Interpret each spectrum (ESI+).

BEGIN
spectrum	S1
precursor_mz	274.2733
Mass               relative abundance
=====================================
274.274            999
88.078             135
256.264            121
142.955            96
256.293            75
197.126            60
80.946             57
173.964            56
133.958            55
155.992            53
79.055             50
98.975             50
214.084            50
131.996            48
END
Tentative composition C16H36NO2+. It comes off at 4.9 min.

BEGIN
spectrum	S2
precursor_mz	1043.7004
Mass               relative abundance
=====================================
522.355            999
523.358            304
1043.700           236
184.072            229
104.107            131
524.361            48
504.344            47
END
The ion is C52H105N2O14P2+. Much of the strong signal is not assigned to this ion. It comes off at 6.8 min.

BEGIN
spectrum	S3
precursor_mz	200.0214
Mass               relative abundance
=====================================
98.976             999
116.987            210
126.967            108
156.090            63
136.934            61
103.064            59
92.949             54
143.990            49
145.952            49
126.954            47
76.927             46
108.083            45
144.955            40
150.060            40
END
Reads as inorganic or metal-containing ion. It comes off at 5.3 min.

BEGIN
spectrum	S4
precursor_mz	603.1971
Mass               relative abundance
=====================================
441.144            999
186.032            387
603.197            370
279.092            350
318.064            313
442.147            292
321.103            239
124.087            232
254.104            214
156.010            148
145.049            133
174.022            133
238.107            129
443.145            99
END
Tentatively Cc1cc(C)nc(NS(=O)(=O)c2ccc(NC3OC(CO)C(OC4OC(CO)C(O)C(O)C4O)C(O)C3O)cc2)n1 or a related isomer (C24H34N4O12S, [M+H]+). It comes off at 2.1 min.
Chance of each structure for C24H34N4O12S [M+H]+: Cc1cc(C)nc(NS(=O)(=O)c2ccc(NC3OC(CO)C(OC4OC(CO)C(O)C(O)C4O)C(O)C3O)cc2)n1 59%; other 41%
Fragment ions: 603.197 = C24H35N4O12S+ (precursor); 441.144 = C18H25N4O7S+ (C6H10O5 lost); 254.104 = C9H20NO5S+; 238.107 = C12H16NO4+; 186.032 = C6H8N3O2S+; 174.022 = C6H8NO3S+; 156.010 = C6H6NO2S+; 145.049 = C6H9O4+; 124.087 = C6H10N3+

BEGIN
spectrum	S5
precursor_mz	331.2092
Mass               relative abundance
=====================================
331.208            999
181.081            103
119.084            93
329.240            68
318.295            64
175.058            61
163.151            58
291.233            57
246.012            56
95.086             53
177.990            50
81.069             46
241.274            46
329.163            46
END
Tentative composition C17H31O6+. This spectrum alone may not be enough to confirm it. It comes off at 10.9 min.

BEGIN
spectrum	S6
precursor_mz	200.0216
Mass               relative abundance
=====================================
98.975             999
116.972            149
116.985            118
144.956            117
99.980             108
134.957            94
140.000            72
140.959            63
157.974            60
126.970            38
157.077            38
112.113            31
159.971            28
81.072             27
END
Reads as inorganic or metal-containing ion. It comes off at 16.0 min.

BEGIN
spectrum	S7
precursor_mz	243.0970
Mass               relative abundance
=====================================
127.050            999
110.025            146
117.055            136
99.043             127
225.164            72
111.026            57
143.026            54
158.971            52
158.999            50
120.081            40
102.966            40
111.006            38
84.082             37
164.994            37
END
C10H15N2O5+; most likely C10H14N2O5 as [M+H]+. No structure assigned. A better scan would help confirm this. It comes off at 0.9 min.
Chance of each structure for C10H14N2O5 [M+H]+: Thymidine, Cc1cn(C2CC(O)C(CO)O2)c(=O)[nH]c1=O 17%; Cc1cn(C2OCC(CO)C2O)c(=O)[nH]c1=O 4%; Cc1cn(C2COC(CO)OC2)c(=O)[nH]c1=O 4%; other 75%
Fragment ions: 127.050 = C5H7N2O2+ (C5H8O3 lost); 120.081 = C8H10N+ (C2H5NO5 lost); 117.055 = C5H9O3+ (C5H6N2O2 lost); 99.043 = C5H7O2+ (C5H8N2O3 lost)

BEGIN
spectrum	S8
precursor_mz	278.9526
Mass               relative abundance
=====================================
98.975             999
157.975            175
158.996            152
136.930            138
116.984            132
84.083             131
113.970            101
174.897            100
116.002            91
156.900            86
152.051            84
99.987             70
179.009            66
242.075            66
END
Formula candidates: C8H9BrClN2O2+ (score 0.09, explains 42%). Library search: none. It comes off at 14.3 min.

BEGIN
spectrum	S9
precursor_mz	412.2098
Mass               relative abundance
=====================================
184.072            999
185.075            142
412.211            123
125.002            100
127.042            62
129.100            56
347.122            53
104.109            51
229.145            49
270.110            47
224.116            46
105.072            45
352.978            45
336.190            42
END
C17H35NO8P+; most likely C17H34NO8P as [M+H]+. No structure assigned. A better scan would help confirm this. It comes off at 2.9 min.
Chance of each structure for C17H34NO8P [M+H]+: CCCCCC(=O)OCC(COP(=O)([O-])OCC[N+](C)(C)C)OC(=O)CC 5%; CCCCCCC(=O)OCC(COP(=O)([O-])OCC[N+](C)(C)C)OC(C)=O (in silico) 3%; other 92%
Fragment ions: 412.211 = C17H35NO8P+ (precursor); 336.190 = C15H31NO5P+ (C2H4O3 lost); 270.110 = C9H21NO6P+ (C8H14O2 lost); 184.072 = C5H15NO4P+

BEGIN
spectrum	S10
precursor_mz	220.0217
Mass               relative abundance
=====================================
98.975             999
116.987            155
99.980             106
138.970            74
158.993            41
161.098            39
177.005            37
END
Reads as inorganic or metal-containing ion. It comes off at 15.9 min.

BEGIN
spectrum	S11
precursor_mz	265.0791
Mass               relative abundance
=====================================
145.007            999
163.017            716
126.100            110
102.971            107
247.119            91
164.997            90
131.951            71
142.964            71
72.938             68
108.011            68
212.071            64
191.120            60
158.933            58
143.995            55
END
The ion is C10H14N2NaO5+. Another ion of the same compound would help confirm this. Much of the strong signal is not assigned to this ion. It comes off at 0.9 min.

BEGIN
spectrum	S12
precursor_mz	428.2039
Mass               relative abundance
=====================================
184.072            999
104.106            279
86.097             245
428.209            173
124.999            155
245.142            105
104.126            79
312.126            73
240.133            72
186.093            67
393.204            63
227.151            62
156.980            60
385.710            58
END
Probably LPC 9:1;O2, C17H34NO9P, as [M+H]+. It comes off at 2.9 min.
Fragment ions: 240.133 = C9H23NO4P+ (C8H12O5 lost); 184.072 = C5H15NO4P+; 124.999 = C2H6O4P+; 104.106 = C5H14NO+; 86.097 = C5H12N+

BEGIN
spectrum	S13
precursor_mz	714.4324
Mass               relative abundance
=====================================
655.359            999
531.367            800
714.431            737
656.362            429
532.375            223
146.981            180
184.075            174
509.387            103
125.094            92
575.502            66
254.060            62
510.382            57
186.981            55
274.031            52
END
Tentative composition C35H66NNaO10P+. It comes off at 7.5 min.
Fragment ions: 714.431 = C35H66NNaO10P+ (precursor); 655.359 = C32H57NaO10P+ (C3H9N lost); 184.075 = C12H10NO+; 146.981 = C2H5NaO4P+; 125.094 = C6H14NaO+

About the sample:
Acquired on: impact
Preparation in this study: Cultures disrupted, extracted with 1:1 ethyl acetate/methanol, dried, resuspended in methanol with glycocholic acid; Bruker Maxis II qTOF, C18 column, 9 min water-acetonitrile gradient, positive ESI data-dependent MS/MS.
Run type: medium control
Time: 72 h
Medium: SCFM2 artificial sputum medium
Setting: static 24-well plate, 37 C
Project: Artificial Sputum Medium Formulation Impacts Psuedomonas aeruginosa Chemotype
